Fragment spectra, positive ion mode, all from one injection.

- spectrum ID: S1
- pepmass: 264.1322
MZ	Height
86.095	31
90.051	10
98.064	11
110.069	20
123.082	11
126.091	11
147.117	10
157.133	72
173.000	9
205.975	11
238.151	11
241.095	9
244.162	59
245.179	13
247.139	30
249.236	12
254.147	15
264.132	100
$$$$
The ion is C11H19N3NaO3+. Another ion of the same compound would help confirm this. Retention 1.0 min.

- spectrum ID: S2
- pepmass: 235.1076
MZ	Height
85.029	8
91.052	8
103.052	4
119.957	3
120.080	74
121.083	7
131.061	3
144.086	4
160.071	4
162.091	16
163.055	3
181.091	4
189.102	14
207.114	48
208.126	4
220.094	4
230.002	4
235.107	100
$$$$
[M+H]+ of C12H14N2O3; a weak lead is CYCLO(-PHE-SER), O=C1NC(Cc2ccccc2)C(=O)NC1CO or something close to it. Confidence 0.70. Retention 1.0 min.
Chance of each structure for C12H14N2O3 [M+H]+: CYCLO(-PHE-SER), O=C1NC(Cc2ccccc2)C(=O)NC1CO: 70%; other: 30%
Fragment ions: m/z 85.029 C4H5O2+; m/z 120.080 C8H10N+; m/z 131.061 C8H7N2+; m/z 162.091 C10H12NO+ loss of C2H3NO2; m/z 189.102 C11H13N2O+ loss of CH2O2; m/z 207.114 C11H15N2O2+ loss of CO; m/z 235.107 C12H15N2O3+ (precursor)

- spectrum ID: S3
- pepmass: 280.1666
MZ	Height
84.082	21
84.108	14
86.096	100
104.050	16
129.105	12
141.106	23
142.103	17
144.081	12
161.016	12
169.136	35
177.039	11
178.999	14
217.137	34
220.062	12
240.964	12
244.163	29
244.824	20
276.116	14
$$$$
Ion formula probably C14H22N3O3+. A better scan would help confirm this. Much of the strong signal is not assigned to this ion. Retention 1.0 min.

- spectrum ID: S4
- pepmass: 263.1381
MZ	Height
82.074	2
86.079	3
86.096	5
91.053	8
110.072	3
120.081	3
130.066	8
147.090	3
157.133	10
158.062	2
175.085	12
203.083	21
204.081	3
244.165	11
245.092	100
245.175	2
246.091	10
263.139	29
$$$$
Ion formula probably C14H19N2O3+. A better scan would help confirm this. Much of the strong signal is not assigned to this ion. Retention 1.1 min.

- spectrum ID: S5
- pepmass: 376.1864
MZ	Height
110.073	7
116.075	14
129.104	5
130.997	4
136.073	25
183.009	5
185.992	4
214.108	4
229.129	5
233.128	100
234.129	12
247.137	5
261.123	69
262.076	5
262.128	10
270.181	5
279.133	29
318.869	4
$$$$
Likely Pro-Tyr-Pro, O=C(NC(Cc1ccc(O)cc1)C(=O)N1CCCC1C(=O)O)C1CCCN1 or a close isomer (C19H25N3O5, [M+H]+). Confidence 0.71. Retention 1.1 min.
Chance of each structure for C19H25N3O5 [M+H]+: Pro-Tyr-Pro, O=C(NC(Cc1ccc(O)cc1)C(=O)N1CCCC1C(=O)O)C1CCCN1: 71%; other: 29%
Fragment ions: m/z 233.128 C13H17N2O2+; m/z 261.123 C14H17N2O3+; m/z 279.133 C14H19N2O4+ loss of C5H7NO

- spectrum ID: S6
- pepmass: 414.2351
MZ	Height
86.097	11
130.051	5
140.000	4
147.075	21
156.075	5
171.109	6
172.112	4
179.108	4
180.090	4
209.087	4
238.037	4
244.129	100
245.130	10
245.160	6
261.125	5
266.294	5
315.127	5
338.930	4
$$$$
Ion formula probably C18H32N5O6+. Confidence 0.82. Retention 1.1 min.
Fragment ions: m/z 86.097 C5H12N+; m/z 130.051 C5H8NO3+; m/z 147.075 C5H11N2O3+; m/z 172.112 C12H14N+; m/z 209.087 C5H13N4O5+; m/z 244.129 C10H18N3O4+; m/z 245.160 C10H21N4O3+; m/z 315.127 C12H19N4O6+ loss of C6H13N

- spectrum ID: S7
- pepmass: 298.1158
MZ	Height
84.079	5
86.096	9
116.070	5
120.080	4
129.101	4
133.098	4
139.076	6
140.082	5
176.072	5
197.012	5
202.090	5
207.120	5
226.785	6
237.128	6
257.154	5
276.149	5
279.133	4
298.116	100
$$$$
The ion is C14H17N3NaO3+. Another ion of the same compound would help confirm this. Retention 1.1 min.

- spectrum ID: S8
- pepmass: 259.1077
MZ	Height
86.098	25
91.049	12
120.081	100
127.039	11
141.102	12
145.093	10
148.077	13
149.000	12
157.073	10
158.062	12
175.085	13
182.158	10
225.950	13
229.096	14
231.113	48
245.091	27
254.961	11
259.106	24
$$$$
C14H15N2O3+; most likely C14H14N2O3 as [M+H]+. No structure assigned. Confidence 0.82. Retention 1.1 min.
Fragment ions: m/z 91.049 C2H7N2O2+; m/z 120.081 C8H10N+; m/z 127.039 C6H7O3+; m/z 229.096 C13H13N2O2+ loss of CH2O; m/z 231.113 C13H15N2O2+ loss of CO; m/z 245.091 C13H13N2O3+ loss of CH2; m/z 259.106 C14H15N2O3+ (precursor)

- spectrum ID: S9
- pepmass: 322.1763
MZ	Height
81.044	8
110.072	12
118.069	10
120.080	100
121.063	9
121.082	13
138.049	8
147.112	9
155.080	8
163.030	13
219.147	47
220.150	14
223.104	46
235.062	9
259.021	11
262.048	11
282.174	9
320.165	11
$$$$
C16H24N3O4+; most likely C16H23N3O4 as [M+H]+. No structure assigned. Confidence 0.84. Retention 1.2 min.
Chance of each structure for C16H23N3O4 [M+H]+: Phe-Val-Gly, CC(C)C(NC(=O)C(N)Cc1ccccc1)C(=O)NCC(=O)O: 15%; Val-Phe-Gly, CC(C)C(N)C(=O)NC(Cc1ccccc1)C(=O)NCC(=O)O: 13%; CCCC(N)C(=O)NC(Cc1ccccc1)C(=O)NCC(=O)O (in silico): 4%; other: 68%
Fragment ions: m/z 81.044 C4H5N2+; m/z 110.072 C5H8N3+; m/z 120.080 C8H10N+; m/z 147.112 C6H15N2O2+; m/z 219.147 C13H19N2O+

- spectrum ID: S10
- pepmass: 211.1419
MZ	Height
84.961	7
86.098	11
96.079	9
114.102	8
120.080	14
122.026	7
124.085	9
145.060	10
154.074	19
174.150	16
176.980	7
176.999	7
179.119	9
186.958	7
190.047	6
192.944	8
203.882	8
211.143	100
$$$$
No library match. Formula: undetermined. Low-mass fragments fit 120.080 C8H10N+. Retention 1.2 min.

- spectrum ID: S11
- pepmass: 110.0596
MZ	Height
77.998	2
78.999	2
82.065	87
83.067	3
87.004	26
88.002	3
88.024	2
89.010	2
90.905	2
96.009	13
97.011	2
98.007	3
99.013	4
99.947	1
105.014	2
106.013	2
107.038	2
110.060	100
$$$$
Ion formula probably C6H8NO+. A better scan would help confirm this. Confidence 0.88. Retention 1.2 min.
Fragment ions: m/z 82.065 C5H8N+ loss of CO; m/z 110.060 C6H8NO+ (precursor)

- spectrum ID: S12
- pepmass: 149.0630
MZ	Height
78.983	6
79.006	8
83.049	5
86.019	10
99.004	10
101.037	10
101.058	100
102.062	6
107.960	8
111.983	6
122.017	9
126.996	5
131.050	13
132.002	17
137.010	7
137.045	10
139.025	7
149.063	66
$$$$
C6H13O2S+; most likely C6H12O2S as [M+H]+. No structure assigned. Confidence 0.81. Retention 1.2 min.
Chance of each structure for C6H12O2S [M+H]+: 3-methyl-4-methylsulfanylbutanoic acid, CSCC(C)CC(=O)O: 11%; CSC(=O)CC(C)CO (in silico): 3%; other: 86%
Fragment ions: m/z 83.049 C5H7O+ loss of CH6OS; m/z 101.058 C5H9O2+ loss of CH4S; m/z 149.063 C6H13O2S+ (precursor)

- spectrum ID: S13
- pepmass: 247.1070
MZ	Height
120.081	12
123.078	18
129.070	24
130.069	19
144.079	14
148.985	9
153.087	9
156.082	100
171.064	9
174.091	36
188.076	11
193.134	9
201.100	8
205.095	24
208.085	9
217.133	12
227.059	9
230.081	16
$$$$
The ion is C13H15N2O3+. Retention 1.3 min.

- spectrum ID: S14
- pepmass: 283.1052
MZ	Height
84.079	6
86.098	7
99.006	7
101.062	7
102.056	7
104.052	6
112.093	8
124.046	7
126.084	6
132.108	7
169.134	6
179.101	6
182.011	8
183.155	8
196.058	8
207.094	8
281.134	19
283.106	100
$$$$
The ion is C14H16N2NaO3+. Another ion of the same compound would help confirm this. Retention 1.3 min.

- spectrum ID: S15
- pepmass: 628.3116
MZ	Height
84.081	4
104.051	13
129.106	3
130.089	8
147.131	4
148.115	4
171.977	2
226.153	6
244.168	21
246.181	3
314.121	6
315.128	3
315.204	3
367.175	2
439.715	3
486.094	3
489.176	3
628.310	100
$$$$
C27H46N7O8S+; most likely C27H45N7O8S as [M+H]+. No structure assigned. A better scan would help confirm this. Confidence 0.90. Retention 1.4 min.
Chance of each structure for C27H45N7O8S [M+H]+: CSCCC(NC(=O)C(C)NC(=O)C1CCC(=O)N1)C(=O)NC(C)C(=O)N1CCCC1C(=O)NC(CCCCN)C(=O)O (in silico): 18%; other: 82%
Fragment ions: m/z 84.081 C5H10N+; m/z 148.115 C7H18NS+; m/z 226.153 C9H18N6O+•; m/z 246.181 C11H24N3O3+; m/z 489.176 C18H29N6O8S+; m/z 628.310 C27H46N7O8S+ (precursor)

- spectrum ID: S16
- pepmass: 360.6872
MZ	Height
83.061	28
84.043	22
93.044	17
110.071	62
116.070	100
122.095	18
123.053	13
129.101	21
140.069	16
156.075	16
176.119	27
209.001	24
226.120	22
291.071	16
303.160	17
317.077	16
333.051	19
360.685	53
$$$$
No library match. Formula: undetermined. Low-mass fragments fit 116.070 C5H10NO2+, 83.061 C4H7N2+. Retention 1.4 min.

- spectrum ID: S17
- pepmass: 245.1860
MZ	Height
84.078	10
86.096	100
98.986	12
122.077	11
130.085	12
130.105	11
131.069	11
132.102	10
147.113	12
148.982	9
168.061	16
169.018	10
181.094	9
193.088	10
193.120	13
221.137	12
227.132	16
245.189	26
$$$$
C12H25N2O3+; most likely C12H24N2O3 as [M+H]+. No structure assigned. Likely class: Carboxylic acids and derivatives. Confidence 0.90. Retention 1.4 min.
Chance of each structure for C12H24N2O3 [M+H]+: Leucylleucine, CC(C)CC(N)C(=O)NC(CC(C)C)C(=O)O: 7%; H-Leu-Ile-OH, CCC(C)C(NC(=O)C(N)CC(C)C)C(=O)O: 4%; other: 89%
Fragment ions: m/z 86.096 C5H12N+; m/z 130.085 C6H12NO2+; m/z 131.069 C6H11O3+; m/z 132.102 C6H14NO2+; m/z 147.113 C6H15N2O2+ loss of C6H10O

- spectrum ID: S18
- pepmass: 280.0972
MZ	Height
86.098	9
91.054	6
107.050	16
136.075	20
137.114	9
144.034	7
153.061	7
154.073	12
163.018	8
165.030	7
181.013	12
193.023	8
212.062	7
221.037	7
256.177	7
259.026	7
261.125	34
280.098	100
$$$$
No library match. Formula: undetermined. Low-mass fragments fit 107.050 C7H7O+, 91.054 C7H7+. Retention 1.4 min.

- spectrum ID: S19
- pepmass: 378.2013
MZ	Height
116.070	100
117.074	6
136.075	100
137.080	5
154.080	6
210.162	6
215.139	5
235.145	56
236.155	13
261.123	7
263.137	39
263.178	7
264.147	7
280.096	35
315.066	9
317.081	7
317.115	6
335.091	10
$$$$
Likely Tyr-Val-Pro, CC(C)C(NC(=O)C(N)Cc1ccc(O)cc1)C(=O)N1CCCC1C(=O)O or a close isomer (C19H27N3O5, [M+H]+). Likely class: Carboxylic acids and derivatives. Confidence 0.74. Retention 1.5 min.
Chance of each structure for C19H27N3O5 [M+H]+: Tyr-Val-Pro, CC(C)C(NC(=O)C(N)Cc1ccc(O)cc1)C(=O)N1CCCC1C(=O)O: 74%; other: 26%
Fragment ions: m/z 116.070 C5H10NO2+; m/z 136.075 C8H10NO+; m/z 215.139 C10H19N2O3+; m/z 235.145 C13H19N2O2+; m/z 236.155 C18H20+•; m/z 261.123 C14H17N2O3+; m/z 263.137 C14H19N2O3+; m/z 264.147 C17H18N3+

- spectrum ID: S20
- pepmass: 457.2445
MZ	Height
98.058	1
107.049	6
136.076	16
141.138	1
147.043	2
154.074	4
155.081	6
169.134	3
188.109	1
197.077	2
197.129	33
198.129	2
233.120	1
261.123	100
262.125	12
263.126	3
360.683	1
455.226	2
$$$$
[M+H]+ of C24H32N4O5; a weak lead is Mabetailiamide, CC(C)C1NC(=O)C2CCCN2C(=O)C(Cc2ccc(O)cc2)NC(=O)C2CCCN2C1=O or something close to it. Likely class: Carboxylic acids and derivatives. Confidence 0.60. Retention 1.5 min.
Chance of each structure for C24H32N4O5 [M+H]+: Mabetailiamide, CC(C)C1NC(=O)C2CCCN2C(=O)C(Cc2ccc(O)cc2)NC(=O)C2CCCN2C1=O: 60%; other: 40%
Fragment ions: m/z 107.049 C7H7O+; m/z 136.076 C8H10NO+; m/z 155.081 C7H11N2O2+; m/z 197.129 C10H17N2O2+; m/z 261.123 C14H17N2O3+

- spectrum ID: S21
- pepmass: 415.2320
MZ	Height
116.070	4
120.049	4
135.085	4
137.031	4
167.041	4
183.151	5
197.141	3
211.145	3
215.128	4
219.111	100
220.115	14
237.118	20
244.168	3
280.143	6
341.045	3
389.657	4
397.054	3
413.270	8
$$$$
Ion formula probably C20H32N4NaO4+. Another ion of the same compound would help confirm this. Confidence 0.82. Retention 1.5 min.
Fragment ions: m/z 167.041 C5H8N2NaO3+; m/z 237.118 C10H18N2NaO3+

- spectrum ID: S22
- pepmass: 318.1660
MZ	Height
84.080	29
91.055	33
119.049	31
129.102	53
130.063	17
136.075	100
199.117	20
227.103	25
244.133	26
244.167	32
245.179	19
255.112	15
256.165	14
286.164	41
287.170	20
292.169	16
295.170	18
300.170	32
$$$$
Ion formula probably C13H24N3O6+. A better scan would help confirm this. Retention 1.5 min.

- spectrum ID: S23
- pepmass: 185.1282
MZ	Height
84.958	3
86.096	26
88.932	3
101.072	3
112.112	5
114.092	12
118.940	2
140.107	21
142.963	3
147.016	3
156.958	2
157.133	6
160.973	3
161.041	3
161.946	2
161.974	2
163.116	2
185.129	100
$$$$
C9H17N2O2+; most likely C9H16N2O2 as [M+H]+. No structure assigned. Likely class: Carboxylic acids and derivatives. Confidence 0.80. Retention 1.6 min.
Fragment ions: m/z 86.096 C5H12N+ loss of C4H5NO2; m/z 101.072 C4H9N2O+ loss of C5H8O; m/z 112.112 C7H14N+ loss of C2H3NO2; m/z 114.092 C6H12NO+ loss of C3H5NO; m/z 140.107 C8H14NO+ loss of CH3NO; m/z 157.133 C8H17N2O+ loss of CO; m/z 185.129 C9H17N2O2+ (precursor)

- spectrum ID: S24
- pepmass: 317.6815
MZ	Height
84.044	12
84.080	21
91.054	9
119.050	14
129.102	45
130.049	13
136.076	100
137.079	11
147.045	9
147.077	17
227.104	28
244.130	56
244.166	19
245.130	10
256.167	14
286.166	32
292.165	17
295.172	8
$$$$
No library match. Formula: undetermined. Low-mass fragments fit 91.054 C7H7+, 84.080 C5H10N+, 84.044 C4H6NO+. Retention 1.6 min.

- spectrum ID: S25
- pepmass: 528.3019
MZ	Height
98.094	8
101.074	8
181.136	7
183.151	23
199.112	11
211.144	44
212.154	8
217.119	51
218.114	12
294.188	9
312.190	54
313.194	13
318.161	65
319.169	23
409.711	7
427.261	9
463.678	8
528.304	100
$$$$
C24H42N5O8+; most likely C24H41N5O8 as [M+H]+. No structure assigned. Likely class: Polypeptides. A better scan would help confirm this. Confidence 0.91. Retention 1.6 min.
Fragment ions: m/z 199.112 C14H15O+; m/z 211.144 C11H19N2O2+; m/z 212.154 C16H20+•; m/z 217.119 C9H17N2O4+; m/z 312.190 C15H26N3O4+; m/z 318.161 C8H24N5O8+; m/z 528.304 C24H42N5O8+ (precursor)

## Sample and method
Organism listed for the study: Homo sapiens
Acquired on: maXis
Study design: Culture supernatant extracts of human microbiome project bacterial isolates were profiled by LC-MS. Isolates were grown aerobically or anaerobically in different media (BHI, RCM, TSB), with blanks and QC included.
Sample: medium: tryptic soy broth; setting: anaerobic; method: C18 reverse phase, positive ESI, maXis Impact HD; strain: Fusobacterium nucleatum CTI-06; material: culture supernatant; extract: SPE, 100% methanol elution
Study: HMP cultures full set
Keywords: bacteria, cultures, gut
MassIVE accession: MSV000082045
